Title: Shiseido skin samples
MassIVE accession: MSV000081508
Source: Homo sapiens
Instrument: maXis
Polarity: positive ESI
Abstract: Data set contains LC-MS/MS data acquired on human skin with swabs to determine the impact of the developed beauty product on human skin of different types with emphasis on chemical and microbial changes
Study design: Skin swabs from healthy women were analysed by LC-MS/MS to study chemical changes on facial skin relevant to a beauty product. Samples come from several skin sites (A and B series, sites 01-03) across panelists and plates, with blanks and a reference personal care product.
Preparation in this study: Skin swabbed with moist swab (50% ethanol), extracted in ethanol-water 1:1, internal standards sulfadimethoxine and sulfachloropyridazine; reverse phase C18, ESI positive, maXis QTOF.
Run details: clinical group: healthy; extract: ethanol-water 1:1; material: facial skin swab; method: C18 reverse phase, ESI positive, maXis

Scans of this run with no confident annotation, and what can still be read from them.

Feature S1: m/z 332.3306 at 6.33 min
dominant: [332.331 [C23H42N+ precursor]]
minor: [91.055 [C7H7+]; 240.268 [C16H34N+ (loss of C7H8)]]
trace: [92.080; 119.094; 193.101; 222.084; 223.204; 227.203; 234.897; 237.187; 241.043; 241.271; 242.214; 249.043; 252.082; 293.159; 297.899; 301.915; 314.309; 317.180; 321.002]
Interpretation: [M]+ of C23H42N: Benzyl-dimethyl-tetradecylammonium, CCCCCCCCCCCCCC[N+](C)(C)Cc1ccccc1, or an isomer much like it. Class: Benzene and substituted derivatives. A better scan would help confirm this.
Possible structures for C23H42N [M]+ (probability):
  Benzyl-dimethyl-tetradecylammonium, CCCCCCCCCCCCCC[N+](C)(C)Cc1ccccc1, p=0.35
  not listed, p=0.65

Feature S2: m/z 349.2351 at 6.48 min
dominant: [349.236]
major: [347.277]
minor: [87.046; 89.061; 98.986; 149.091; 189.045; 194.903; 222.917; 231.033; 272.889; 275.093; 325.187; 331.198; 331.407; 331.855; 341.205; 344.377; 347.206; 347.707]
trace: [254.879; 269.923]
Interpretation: Low-mass fragments fit 149.091 C5H13N2O3+, 89.061 C4H9O2+, 87.046 C4H7O2+.

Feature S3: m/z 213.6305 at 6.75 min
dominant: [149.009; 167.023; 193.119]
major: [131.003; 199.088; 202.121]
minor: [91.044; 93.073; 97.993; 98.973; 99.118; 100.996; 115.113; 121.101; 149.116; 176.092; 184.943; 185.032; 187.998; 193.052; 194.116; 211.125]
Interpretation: Unassigned.

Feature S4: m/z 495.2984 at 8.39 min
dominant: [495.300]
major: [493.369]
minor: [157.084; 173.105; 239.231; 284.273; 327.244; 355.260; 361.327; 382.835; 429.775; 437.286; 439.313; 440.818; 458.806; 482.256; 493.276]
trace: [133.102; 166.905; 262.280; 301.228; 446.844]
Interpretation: Composition C29H45NaO3P+; not identified further. This ion alone may not settle the call.

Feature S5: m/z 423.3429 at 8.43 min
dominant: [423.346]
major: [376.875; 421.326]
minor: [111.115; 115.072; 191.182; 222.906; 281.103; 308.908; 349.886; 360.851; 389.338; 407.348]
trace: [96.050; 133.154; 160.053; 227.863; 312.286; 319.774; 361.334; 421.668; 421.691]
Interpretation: Best ion formula, uncertain: C24H48NaO4+. This ion alone may not settle the call.

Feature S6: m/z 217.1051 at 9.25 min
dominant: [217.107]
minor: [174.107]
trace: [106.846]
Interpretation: Likely inorganic or metal-containing ion. A better scan would help confirm this.

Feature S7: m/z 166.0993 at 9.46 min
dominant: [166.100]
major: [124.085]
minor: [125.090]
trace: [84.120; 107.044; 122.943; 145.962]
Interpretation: Best ion formula, uncertain: C8H12N3O+. A better scan would help confirm this.

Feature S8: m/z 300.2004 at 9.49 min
dominant: [283.176 [C12H27O7+ (loss of NH3)]]
major: [89.062 [C4H9O2+]; 156.108; 240.144 [C9H22NO6+ (loss of C3H8O)]]
minor: [79.970; 119.910; 133.083; 160.844; 211.819; 246.787; 284.176; 284.205; 290.364]
Interpretation: Composition C12H30NO7+; not identified further. A better scan would help confirm this.

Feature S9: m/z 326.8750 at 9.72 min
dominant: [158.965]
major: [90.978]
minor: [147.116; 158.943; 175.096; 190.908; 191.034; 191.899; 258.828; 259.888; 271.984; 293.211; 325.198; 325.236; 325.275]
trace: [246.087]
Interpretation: Likely inorganic or metal-containing ion. A better scan would help confirm this.
